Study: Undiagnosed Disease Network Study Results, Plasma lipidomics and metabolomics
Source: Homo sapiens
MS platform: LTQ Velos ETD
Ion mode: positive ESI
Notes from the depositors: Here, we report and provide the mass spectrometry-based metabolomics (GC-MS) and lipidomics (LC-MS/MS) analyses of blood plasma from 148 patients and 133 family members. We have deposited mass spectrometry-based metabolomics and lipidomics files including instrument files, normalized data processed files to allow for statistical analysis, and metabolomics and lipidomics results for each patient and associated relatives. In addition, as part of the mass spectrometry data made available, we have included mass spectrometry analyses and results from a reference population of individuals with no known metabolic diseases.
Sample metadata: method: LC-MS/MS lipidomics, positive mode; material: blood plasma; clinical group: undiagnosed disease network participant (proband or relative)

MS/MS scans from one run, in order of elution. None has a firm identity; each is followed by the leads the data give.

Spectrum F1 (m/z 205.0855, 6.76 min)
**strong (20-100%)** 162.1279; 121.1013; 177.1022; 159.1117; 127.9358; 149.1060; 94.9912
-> Tentative composition C12H13O3+. This scan alone may not settle the call.

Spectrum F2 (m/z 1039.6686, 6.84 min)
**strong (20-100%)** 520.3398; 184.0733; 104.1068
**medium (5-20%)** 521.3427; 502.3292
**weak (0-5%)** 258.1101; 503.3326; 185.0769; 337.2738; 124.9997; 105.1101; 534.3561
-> Tentative composition C52H101N2O14P2+. Class: Glycerophospholipids. Estimated probability 0.84.
Peaks:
  104.1068: C5H14NO+
  184.0733: C5H15NO4P+

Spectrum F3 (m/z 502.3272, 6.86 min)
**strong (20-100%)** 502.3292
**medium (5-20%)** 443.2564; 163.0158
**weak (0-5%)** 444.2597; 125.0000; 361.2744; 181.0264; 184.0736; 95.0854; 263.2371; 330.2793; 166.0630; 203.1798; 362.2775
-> Tentative composition C26H49NO6P+. Estimated probability 0.88.
Peaks:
  125.0000: C2H6O4P+
  163.0158: C5H8O4P+
  181.0264: C5H10O5P+
  184.0736: C5H15NO4P+
  361.2744: C23H37O3+
  443.2564: C23H40O6P+ (C3H9N lost)
  502.3292: C26H49NO6P+ precursor

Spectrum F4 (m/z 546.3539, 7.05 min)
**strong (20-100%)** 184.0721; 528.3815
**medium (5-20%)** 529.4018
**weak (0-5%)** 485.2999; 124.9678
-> Tentative composition C28H53NO7P+. Class: Glycerophospholipids. Estimated probability 0.64.
Peaks:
  184.0721: C9H12O4+•

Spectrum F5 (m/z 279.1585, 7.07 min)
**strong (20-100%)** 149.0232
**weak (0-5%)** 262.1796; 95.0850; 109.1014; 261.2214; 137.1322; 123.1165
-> Tentatively Dibutyl phthalate, CCCCOC(=O)c1ccccc1C(=O)OCCCC or a related isomer (C16H22O4, [M+H]+). Class: Benzene and substituted derivatives. Estimated probability 0.52.
Peaks:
  149.0232: C8H5O3+
Chance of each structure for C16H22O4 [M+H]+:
  Dibutyl phthalate, CCCCOC(=O)c1ccccc1C(=O)OCCCC (52%)
  Diisobutyl phthalate, CC(C)COC(=O)c1ccccc1C(=O)OCC(C)C (7%)
  MEHP, CCCCC(CC)COC(=O)c1ccccc1C(=O)O (5%)
  not listed (36%)

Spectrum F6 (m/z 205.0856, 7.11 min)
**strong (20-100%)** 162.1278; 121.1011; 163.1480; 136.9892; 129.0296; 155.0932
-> Tentative composition C12H13O3+. This scan alone may not settle the call.

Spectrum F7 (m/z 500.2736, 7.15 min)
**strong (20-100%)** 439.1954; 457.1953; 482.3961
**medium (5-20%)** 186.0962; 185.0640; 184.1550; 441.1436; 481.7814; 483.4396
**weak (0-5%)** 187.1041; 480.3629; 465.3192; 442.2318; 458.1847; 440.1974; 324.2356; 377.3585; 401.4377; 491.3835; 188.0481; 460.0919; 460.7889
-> Composition C23H44NNaO7P+; not identified further. This scan alone may not settle the call. Much of the strong signal is not assigned to this ion.

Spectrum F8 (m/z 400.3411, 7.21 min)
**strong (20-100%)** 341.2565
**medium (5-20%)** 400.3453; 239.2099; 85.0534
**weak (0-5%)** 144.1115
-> Tentative composition C23H46NO4+.

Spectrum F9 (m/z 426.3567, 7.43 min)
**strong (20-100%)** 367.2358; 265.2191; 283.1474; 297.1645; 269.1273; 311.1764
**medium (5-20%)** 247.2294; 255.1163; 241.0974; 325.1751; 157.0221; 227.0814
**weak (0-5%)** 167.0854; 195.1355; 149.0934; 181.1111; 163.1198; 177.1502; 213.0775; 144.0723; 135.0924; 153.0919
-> Tentative composition C25H48NO4+. This scan alone may not settle the call. Much of the strong signal is not assigned to this ion.

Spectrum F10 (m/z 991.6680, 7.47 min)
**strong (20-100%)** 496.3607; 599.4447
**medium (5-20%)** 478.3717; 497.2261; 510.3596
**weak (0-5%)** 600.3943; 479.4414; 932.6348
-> Composition C48H101N2O14P2+; not identified further. This scan alone may not settle the call. Estimated probability 0.96.
Peaks:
  599.4447: C29H63N2O10+

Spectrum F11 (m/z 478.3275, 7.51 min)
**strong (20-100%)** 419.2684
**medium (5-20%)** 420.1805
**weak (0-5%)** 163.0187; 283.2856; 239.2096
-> Composition C24H49NO6P+; not identified further. This scan alone may not settle the call.

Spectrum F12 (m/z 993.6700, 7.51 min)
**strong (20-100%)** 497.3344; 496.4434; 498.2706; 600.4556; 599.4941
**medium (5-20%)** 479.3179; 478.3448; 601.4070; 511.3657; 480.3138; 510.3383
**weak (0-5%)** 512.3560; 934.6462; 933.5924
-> Tentative composition C48H101N2O14P2+. The selected precursor is its M+2 isotope peak. Estimated probability 0.57.

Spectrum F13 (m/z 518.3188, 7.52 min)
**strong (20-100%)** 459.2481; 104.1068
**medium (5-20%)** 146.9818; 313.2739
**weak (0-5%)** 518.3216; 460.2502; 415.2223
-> Likely the lipid LPC 16:0 (C24H50NO7P, [M+Na]+). Estimated probability 0.73.
Peaks:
  104.1068: C5H14NO+
  146.9818: C2H5NaO4P+
  313.2739: C19H37O3+
  459.2481: C21H41NaO7P+ (C3H9N lost)
  518.3216: C24H50NNaO7P+ precursor

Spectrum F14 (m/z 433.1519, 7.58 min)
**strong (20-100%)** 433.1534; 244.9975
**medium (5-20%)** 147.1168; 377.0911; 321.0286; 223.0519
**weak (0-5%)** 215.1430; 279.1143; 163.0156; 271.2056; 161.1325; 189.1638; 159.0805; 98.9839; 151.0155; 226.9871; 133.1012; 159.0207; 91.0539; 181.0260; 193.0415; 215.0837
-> Mass differences fit C4H8 to 377.0911. Fragments with one fitting formula: 161.1325 C12H17+, 147.1168 C11H15+. Tentative formulas, best first: C19H31O7P2+ 0.26. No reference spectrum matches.

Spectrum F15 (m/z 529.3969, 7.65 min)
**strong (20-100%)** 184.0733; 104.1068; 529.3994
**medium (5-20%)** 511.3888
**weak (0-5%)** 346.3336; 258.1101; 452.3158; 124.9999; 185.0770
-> Mass differences fit H2O to 511.3888. Fragments with one fitting formula: 104.1068 C5H14NO+. Often a marker: 104.1068 (choline); isomers are possible. Tentative formulas, best first: C25H58N2O7P+ 0.41. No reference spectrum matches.

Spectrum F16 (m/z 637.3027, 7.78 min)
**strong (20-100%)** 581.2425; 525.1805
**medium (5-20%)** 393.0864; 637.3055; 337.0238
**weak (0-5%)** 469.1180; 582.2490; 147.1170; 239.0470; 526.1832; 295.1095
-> Tentative composition C33H51O8P2+. Another ion of the same compound would help confirm this. Estimated probability 0.59.
Peaks:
  337.0238: C11H15O8P2+
  393.0864: C15H23O8P2+
  469.1180: C21H27O8P2+
  525.1805: C25H35O8P2+
  581.2425: C29H43O8P2+ (C4H8 lost)
  637.3055: C33H51O8P2+ precursor

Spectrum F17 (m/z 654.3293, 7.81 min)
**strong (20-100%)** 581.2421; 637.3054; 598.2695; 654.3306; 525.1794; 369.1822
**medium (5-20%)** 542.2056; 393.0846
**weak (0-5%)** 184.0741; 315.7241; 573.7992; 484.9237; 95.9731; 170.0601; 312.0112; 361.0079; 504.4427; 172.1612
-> Tentative composition C33H54NO8P2+. Estimated probability 0.58.
Peaks:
  184.0741: C5H15NO4P+
  369.1822: C19H30O5P+
  393.0846: C15H23O8P2+
  525.1794: C25H35O8P2+
  542.2056: C25H38NO8P2+
  581.2421: C29H43O8P2+ (C4H11N lost)
  598.2695: C29H46NO8P2+ (C4H8 lost)
  637.3054: C33H51O8P2+ (NH3 lost)
  654.3306: C33H54NO8P2+ precursor

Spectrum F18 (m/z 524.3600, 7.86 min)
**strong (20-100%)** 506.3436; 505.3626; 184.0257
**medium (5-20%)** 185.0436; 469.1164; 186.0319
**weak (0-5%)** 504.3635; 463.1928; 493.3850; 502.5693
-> Composition C26H53NO7P+; not identified further. The selected precursor is its M+2 isotope peak.

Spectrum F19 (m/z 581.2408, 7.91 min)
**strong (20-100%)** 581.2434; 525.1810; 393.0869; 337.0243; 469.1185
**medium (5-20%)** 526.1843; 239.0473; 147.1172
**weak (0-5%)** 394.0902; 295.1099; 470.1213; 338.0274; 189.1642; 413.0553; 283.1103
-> Mass differences fit C4H8 to 525.1810. Fragments with one fitting formula: 147.1172 C11H15+. No confident formula. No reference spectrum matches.

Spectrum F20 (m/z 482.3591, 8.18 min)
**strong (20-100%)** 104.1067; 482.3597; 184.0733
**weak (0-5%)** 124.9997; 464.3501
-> Likely the lipid LPC O-16:0 (C24H52NO6P, [M+H]+). Estimated probability 0.84.
Peaks:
  104.1067: C5H14NO+
  124.9997: C2H6O4P+
  184.0733: C5H15NO4P+
  482.3597: C24H53NO6P+ precursor

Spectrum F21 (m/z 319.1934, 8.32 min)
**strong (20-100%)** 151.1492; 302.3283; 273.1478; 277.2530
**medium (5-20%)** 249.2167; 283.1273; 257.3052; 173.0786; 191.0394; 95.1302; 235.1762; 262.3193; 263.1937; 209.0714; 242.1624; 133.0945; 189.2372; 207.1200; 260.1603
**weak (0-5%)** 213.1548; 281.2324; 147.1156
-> Tentative composition C15H28NO6+. The selected precursor is its M+1 isotope peak.

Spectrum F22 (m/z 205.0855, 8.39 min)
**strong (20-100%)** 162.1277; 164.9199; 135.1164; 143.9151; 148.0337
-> Tentative composition C12H13O3+. This scan alone may not settle the call.
